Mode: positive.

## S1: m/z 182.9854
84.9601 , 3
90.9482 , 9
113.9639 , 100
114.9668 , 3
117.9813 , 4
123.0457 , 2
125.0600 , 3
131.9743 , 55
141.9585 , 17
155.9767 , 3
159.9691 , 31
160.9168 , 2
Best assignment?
Likely inorganic or metal-containing ion. Eluted at 3.6 min.

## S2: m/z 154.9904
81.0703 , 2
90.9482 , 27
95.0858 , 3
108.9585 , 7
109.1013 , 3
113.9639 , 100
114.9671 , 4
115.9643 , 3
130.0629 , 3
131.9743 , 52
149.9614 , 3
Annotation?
Likely inorganic or metal-containing ion. Eluted at 3.6 min.

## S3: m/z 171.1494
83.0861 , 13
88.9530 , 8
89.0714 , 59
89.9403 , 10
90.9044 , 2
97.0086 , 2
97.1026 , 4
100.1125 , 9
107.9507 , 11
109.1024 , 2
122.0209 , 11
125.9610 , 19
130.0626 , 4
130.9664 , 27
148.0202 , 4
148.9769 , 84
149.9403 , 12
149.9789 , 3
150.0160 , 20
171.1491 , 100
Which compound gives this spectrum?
Ion formula C9H19N2O+; adduct and structure open. A better scan would help confirm this. Much of the strong signal is not assigned to this ion. Eluted at 3.6 min.

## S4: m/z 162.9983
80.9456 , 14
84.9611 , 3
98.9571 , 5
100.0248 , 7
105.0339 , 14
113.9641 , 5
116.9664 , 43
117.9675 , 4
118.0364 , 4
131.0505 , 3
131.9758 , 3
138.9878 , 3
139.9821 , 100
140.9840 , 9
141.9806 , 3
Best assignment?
Likely inorganic or metal-containing ion. Eluted at 3.6 min.

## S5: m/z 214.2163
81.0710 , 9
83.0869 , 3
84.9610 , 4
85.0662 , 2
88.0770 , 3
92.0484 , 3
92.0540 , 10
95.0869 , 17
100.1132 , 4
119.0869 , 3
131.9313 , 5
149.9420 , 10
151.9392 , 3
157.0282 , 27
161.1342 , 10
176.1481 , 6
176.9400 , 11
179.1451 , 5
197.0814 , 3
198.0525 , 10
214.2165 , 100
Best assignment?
Tentative composition C13H28NO+. Eluted at 3.7 min.

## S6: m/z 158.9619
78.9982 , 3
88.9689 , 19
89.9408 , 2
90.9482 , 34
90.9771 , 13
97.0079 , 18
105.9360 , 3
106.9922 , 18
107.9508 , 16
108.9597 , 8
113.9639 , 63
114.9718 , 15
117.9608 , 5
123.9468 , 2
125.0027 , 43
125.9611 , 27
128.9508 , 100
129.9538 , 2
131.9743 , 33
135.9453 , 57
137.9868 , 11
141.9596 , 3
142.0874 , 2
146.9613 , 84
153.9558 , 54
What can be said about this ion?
Likely inorganic or metal-containing ion. Eluted at 3.6 min.

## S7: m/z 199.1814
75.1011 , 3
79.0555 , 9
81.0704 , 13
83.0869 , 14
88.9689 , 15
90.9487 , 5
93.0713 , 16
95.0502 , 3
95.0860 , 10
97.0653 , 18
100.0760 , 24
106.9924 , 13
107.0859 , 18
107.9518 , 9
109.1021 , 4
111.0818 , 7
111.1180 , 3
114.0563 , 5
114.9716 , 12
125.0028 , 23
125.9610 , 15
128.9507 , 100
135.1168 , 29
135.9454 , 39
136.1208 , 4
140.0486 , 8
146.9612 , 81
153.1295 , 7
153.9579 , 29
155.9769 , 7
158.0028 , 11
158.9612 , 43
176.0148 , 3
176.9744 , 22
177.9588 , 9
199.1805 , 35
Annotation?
Tentative composition C11H23N2O+. The call may need more than this one scan. Much of the strong signal is not assigned to this ion. Eluted at 3.6 min.

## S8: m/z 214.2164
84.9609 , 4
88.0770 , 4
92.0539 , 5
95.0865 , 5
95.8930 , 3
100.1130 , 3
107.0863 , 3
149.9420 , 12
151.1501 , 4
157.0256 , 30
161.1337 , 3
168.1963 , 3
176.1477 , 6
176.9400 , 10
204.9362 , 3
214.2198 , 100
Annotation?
Small ions: 100.1130 C6H14N+. Eluted at 3.6 min.

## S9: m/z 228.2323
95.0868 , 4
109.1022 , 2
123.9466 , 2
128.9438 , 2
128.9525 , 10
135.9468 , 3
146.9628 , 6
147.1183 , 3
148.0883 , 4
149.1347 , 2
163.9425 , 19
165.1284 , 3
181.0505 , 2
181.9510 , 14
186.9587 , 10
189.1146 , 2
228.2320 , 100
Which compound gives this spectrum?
Likely inorganic or metal-containing ion. Eluted at 3.6 min.

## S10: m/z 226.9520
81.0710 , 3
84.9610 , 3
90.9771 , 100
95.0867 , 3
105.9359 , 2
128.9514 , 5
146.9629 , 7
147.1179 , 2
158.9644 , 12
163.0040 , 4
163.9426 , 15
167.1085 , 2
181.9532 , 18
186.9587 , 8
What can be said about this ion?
Likely inorganic or metal-containing ion. Eluted at 3.6 min.

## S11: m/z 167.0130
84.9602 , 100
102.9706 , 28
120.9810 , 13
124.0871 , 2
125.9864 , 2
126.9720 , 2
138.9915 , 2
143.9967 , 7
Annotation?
Likely inorganic or metal-containing ion. Eluted at 3.6 min.

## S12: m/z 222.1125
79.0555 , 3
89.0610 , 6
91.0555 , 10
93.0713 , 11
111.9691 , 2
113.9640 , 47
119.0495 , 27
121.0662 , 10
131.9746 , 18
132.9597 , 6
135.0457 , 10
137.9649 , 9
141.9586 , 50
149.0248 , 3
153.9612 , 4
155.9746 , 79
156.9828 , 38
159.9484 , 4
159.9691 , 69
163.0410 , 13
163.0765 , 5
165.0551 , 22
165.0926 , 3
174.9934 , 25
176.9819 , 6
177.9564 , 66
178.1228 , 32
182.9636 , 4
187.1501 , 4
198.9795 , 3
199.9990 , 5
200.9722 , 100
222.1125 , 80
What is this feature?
Tentative composition C12H16NO3+. The call may need more than this one scan. Much of the strong signal is not assigned to this ion. Eluted at 3.5 min.

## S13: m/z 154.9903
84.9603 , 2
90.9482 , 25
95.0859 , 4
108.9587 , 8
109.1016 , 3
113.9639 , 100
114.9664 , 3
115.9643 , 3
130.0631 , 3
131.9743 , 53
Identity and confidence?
Likely inorganic or metal-containing ion. Eluted at 3.7 min.

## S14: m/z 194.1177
89.0602 , 5
90.9492 , 1
107.0507 , 3
109.9589 , 2
111.9699 , 1
113.9639 , 14
131.9744 , 9
133.0870 , 1
135.0441 , 45 C8H7O2+ loss of C3H9N
136.0474 , 4
138.0680 , 1
149.9635 , 2
170.9756 , 1
172.9799 , 2
194.1175 , 100 C11H16NO2+ (precursor)
Identity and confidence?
Tentative composition C11H16NO2+. Eluted at 3.6 min.
Structure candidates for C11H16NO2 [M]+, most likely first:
- (4-carboxyphenyl)methyl-trimethylazanium, C[N+](C)(C)Cc1ccc(C(=O)O)cc1: 12%
- none of these: 88%

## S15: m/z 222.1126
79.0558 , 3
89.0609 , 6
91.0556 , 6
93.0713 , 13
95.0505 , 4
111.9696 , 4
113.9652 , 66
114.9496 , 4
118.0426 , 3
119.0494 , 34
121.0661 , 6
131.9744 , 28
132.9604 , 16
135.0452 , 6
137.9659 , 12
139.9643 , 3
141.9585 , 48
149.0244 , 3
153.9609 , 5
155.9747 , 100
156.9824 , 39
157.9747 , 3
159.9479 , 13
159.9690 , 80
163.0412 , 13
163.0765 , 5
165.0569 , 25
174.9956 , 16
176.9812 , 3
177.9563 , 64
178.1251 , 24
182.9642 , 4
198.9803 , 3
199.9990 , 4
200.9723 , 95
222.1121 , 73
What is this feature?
Tentative composition C12H16NO3+. The call may need more than this one scan. Much of the strong signal is not assigned to this ion. Eluted at 3.6 min.

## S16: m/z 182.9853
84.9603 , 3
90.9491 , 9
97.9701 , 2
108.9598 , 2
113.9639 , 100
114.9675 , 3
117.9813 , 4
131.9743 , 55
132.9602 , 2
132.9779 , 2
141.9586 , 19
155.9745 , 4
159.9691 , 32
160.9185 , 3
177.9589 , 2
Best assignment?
Likely inorganic or metal-containing ion. Eluted at 3.5 min.

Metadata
Source: Homo sapiens
Instrument: Q Exactive
Preparation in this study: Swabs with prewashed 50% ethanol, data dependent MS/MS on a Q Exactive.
Extract: 50% ethanol swab
Material: skin or object surface swab
Project: MS Group 4 Person 4.1 through 4.4
